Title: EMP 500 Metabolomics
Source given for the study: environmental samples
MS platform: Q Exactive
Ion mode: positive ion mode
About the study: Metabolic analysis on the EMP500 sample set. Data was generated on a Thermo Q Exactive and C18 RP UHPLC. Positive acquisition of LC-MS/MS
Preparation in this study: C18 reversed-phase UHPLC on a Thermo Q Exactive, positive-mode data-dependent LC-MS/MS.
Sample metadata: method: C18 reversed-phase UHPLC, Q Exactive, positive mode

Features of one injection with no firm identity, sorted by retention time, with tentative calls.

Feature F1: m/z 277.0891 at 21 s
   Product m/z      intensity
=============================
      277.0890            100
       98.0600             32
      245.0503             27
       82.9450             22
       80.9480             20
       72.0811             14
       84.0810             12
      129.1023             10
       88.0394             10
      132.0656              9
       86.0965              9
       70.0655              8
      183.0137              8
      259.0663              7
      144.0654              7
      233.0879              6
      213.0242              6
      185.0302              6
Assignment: Small ions: 144.0654 C6H10NO3+, 132.0656 C5H10NO3+, 129.1023 C6H13N2O+, 88.0394 C3H6NO2+, 86.0965 C5H12N+, 84.0810 C5H10N+, 72.0811 C4H10N+, 70.0655 C4H8N+. No confident formula. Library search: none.

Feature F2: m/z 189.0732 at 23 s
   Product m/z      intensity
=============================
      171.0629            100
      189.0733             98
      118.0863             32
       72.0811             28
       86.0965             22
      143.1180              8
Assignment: Mass differences fit H2O to 171.0629. No confident formula. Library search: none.

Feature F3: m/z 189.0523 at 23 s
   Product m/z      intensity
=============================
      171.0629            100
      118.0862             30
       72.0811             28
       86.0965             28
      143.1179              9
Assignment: Small ions: 72.0811 C4H10N+. No confident formula. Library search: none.
